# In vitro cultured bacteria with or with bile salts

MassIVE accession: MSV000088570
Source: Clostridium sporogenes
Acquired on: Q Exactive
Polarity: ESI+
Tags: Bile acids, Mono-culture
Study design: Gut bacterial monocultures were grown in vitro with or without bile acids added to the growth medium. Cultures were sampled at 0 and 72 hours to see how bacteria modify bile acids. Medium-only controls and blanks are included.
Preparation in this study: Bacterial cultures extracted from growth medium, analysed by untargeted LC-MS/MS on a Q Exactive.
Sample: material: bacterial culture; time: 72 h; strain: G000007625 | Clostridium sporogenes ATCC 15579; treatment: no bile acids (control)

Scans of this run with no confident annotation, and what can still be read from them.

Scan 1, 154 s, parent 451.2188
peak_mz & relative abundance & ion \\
70.029 & 7 & C3H4NO+ \\
70.065 & 34 & C4H8N+ \\
72.081 & 35 & C4H10N+ \\
81.948 & 7 &  \\
84.045 & 9 & C4H6NO+ \\
84.056 & 7 & C3H6N3+ \\
84.081 & 15 & C5H10N+ \\
86.097 & 100 & C5H12N+ \\
87.100 & 10 &  \\
89.060 & 7 & C4H9O2+ \\
91.888 & 7 &  \\
101.071 & 12 & C4H9N2O+ \\
109.966 & 6 &  \\
110.071 & 16 & C5H8N3+ \\
116.071 & 9 & C5H10NO2+ \\
120.081 & 87 & C8H10N+ \\
122.071 & 10 & C6H8N3+ \\
126.055 & 7 & C6H8NO2+ \\
127.050 & 10 & C5H7N2O2+ \\
129.103 & 15 & C6H13N2O+ \\
132.102 & 7 & C6H14NO2+ \\
136.076 & 10 & C8H10NO+ \\
143.907 & 8 &  \\
151.166 & 7 &  \\
166.086 & 29 & C9H12NO2+ \\
173.056 & 7 & C6H9N2O4+ \\
187.071 & 7 & C7H11N2O4+ \\
229.119 & 8 & C10H17N2O4+ \\
235.145 & 8 & C13H19N2O2+ \\
258.144 & 11 & C11H20N3O4+ (C10H11NO3 lost) \\
281.113 & 12 & C13H17N2O5+ (C8H14N2O2 lost) \\
292.104 & 8 &  \\
374.271 & 8 &  \\
407.768 & 7 &  \\
424.321 & 7 &  \\
442.940 & 7 &  \\
-> Ion formula probably C21H31N4O7+. Estimated probability 0.59.

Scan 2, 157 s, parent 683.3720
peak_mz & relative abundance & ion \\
50.998 & 5 &  \\
59.902 & 6 &  \\
62.960 & 7 &  \\
63.971 & 7 &  \\
70.065 & 100 & C4H8N+ \\
72.081 & 14 & C4H10N+ \\
84.081 & 12 & C5H10N+ \\
86.060 & 35 & C4H8NO+ \\
86.097 & 26 & C5H12N+ \\
97.879 & 6 &  \\
99.086 & 6 &  \\
120.081 & 13 & C8H10N+ \\
127.087 & 23 & C6H11N2O+ \\
129.103 & 12 & C6H13N2O+ \\
139.148 & 6 & C10H19+ \\
141.067 & 8 & C6H9N2O2+ \\
143.119 & 7 & C7H15N2O+ \\
155.082 & 31 & C7H11N2O2+ \\
169.134 & 10 & C9H17N2O+ \\
171.077 & 8 & C7H11N2O3+ \\
179.193 & 8 &  \\
202.235 & 7 &  \\
212.104 & 9 & C9H14N3O3+ \\
228.098 & 18 & C9H14N3O4+ \\
286.176 & 49 & C13H24N3O4+ \\
343.198 & 13 &  \\
529.084 & 8 &  \\
-> Ion formula probably C30H51N8O10+. This ion alone may not settle the call. Estimated probability 0.69.

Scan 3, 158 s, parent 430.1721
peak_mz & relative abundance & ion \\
70.065 & 20 & C4H8N+ \\
72.081 & 8 & C4H10N+ \\
84.045 & 24 & C4H6NO+ \\
84.081 & 6 & C5H10N+ \\
86.097 & 41 & C5H12N+ \\
110.072 & 4 &  \\
116.071 & 6 & C5H10NO2+ \\
120.081 & 4 & C8H10N+ \\
129.102 & 4 & C6H13N2O+ \\
130.065 & 21 & C9H8N+ \\
132.081 & 8 & C9H10N+ \\
132.102 & 5 & C6H14NO2+ \\
139.051 & 5 & C6H7N2O2+ \\
144.081 & 4 &  \\
146.060 & 16 & C9H8NO+ \\
159.092 & 68 & C10H11N2+ \\
160.095 & 7 &  \\
170.060 & 6 & C11H8NO+ \\
173.093 & 6 & C7H13N2O3+ \\
175.119 & 4 &  \\
181.061 & 11 & C8H9N2O3+ \\
187.072 & 5 & C7H11N2O4+ \\
187.087 & 8 & C11H11N2O+ \\
188.071 & 100 & C11H10NO2+ \\
189.075 & 10 &  \\
201.124 & 7 & C9H17N2O3+ \\
205.097 & 40 & C11H13N2O2+ \\
209.056 & 11 & C9H9N2O4+ \\
226.083 & 4 & C9H12N3O4+ \\
256.109 & 5 & C14H14N3O2+ (C6H10N2O4 lost) \\
272.161 & 4 &  \\
284.103 & 7 & C15H14N3O3+ (C5H10N2O3 lost) \\
367.141 & 9 & C19H19N4O4+ (CH5NO2 lost) \\
385.151 & 5 & C19H21N4O5+ (CH3NO lost) \\
395.135 & 8 & C20H19N4O5+ (H2O + NH3 lost) \\
413.146 & 5 & C20H21N4O6+ (NH3 lost) \\
-> Tentatively NC(=O)CC(NC(=O)C1CCC(=O)N1)C(=O)NC(Cc1c[nH]c2ccccc12)C(=O)O or a related isomer (C20H23N5O6, [M+H]+). Estimated probability 0.51.
Possible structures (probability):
NC(=O)CC(NC(=O)C1CCC(=O)N1)C(=O)NC(Cc1c[nH]c2ccccc12)C(=O)O as [M+H]+: 0.32
NC(=O)CC(NC(=O)C(N)CCC(=O)O)C(=O)NC(Cc1c[nH]c2ccccc12)C(=O)O as [M+H-H2O]+: 0.11
NC(=O)CC(NC(=O)C1NCCC1=O)C(=O)NC(Cc1c[nH]c2ccccc12)C(=O)O as [M+H]+: 0.04
not listed: 0.53
